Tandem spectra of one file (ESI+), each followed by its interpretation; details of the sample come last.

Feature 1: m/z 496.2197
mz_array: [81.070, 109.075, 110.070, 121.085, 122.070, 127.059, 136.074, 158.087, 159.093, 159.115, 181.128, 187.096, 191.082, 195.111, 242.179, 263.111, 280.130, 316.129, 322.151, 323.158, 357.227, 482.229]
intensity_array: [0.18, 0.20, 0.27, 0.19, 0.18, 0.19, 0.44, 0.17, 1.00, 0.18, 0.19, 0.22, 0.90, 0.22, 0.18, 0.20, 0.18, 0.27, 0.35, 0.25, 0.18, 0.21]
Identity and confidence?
By mass alone: 121.085 C5H13O3+, 81.070 C6H9+. Elutes at 3.1 min.

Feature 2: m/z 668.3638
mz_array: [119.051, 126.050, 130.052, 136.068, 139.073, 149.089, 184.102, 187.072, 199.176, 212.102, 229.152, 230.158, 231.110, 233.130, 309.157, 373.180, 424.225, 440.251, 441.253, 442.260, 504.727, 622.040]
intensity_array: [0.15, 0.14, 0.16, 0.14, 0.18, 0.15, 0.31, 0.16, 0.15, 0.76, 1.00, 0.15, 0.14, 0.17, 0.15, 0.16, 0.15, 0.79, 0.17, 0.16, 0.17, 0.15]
ion: [null, null, null, null, null, null, null, null, null, "C9H14N3O3+", null, null, "C8H15N4O4+", "C13H17N2O2+", null, null, null, null, null, null, null, null]
Identity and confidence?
Ion C30H50N7O10+, likely [M+H]+ of C30H49N7O10; structure open. A better scan would help confirm this. Elutes at 3.5 min.

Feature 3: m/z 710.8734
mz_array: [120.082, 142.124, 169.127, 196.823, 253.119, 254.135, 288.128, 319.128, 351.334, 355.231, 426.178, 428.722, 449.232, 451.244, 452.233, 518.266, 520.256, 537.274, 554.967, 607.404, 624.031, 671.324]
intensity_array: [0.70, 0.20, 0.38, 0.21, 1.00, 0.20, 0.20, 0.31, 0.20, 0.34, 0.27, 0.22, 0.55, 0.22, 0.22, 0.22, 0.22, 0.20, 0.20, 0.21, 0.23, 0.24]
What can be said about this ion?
By mass alone: 142.124 C8H16NO+, 120.082 C8H10N+. Possible markers: 120.082 (phenylalanine immonium). Elutes at 4.1 min.

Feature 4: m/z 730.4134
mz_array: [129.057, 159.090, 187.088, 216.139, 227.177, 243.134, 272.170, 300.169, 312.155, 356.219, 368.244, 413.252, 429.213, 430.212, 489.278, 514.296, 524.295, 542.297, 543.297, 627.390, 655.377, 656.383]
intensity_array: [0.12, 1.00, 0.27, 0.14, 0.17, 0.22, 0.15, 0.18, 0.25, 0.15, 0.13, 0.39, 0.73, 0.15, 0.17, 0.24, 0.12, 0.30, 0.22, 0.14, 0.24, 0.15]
ion: [null, null, "C11H11N2O+", "C14H18NO+", "C12H23N2O2+", null, null, null, null, null, null, null, null, null, null, null, null, null, null, "C33H51N6O6+", "C34H51N6O7+", null]
What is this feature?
Best ion formula, uncertain: C36H56N7O9+. Elutes at 4.5 min.
Chance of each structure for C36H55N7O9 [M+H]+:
- 38% CCC(C)C(N)C(=O)NC(C(=O)NC(Cc1c[nH]c2ccccc12)C(=O)NC(C)C(=O)NC(CC(C)C)C(=O)NC(CC(=O)O)C(=O)O)C(C)CC
- 62% none of these

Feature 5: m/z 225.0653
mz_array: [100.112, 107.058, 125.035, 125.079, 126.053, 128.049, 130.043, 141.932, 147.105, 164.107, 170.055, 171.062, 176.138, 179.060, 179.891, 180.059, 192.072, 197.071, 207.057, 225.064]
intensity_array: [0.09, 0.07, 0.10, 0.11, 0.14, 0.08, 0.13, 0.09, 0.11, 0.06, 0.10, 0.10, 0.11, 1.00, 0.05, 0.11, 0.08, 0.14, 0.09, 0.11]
ion: [null, null, "C5H5N2O2+", null, null, "C9H6N+", null, null, null, null, null, null, null, "C12H7N2+", null, null, null, "C12H9N2O+", "C13H7N2O+", "C13H9N2O2+ (precursor)"]
Annotation?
[M+H]+ of C13H8N2O2; best candidate, uncertain: phenazine-1-carboxylic acid, O=C(O)c1cccc2nc3ccccc3nc12. Elutes at 9.7 min.
Chance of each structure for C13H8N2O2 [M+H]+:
- 54% phenazine-1-carboxylic acid, O=C(O)c1cccc2nc3ccccc3nc12
- 46% none of these

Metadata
Species named by the depositors: Homo sapiens
MS platform: maXis
Preparation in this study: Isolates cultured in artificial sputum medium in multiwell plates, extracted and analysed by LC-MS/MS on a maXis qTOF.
Material: culture
Medium: artificial sputum medium
Project: CF Strains ASM Media
Keywords: Cystic Fibrosis, isolates, pathogen
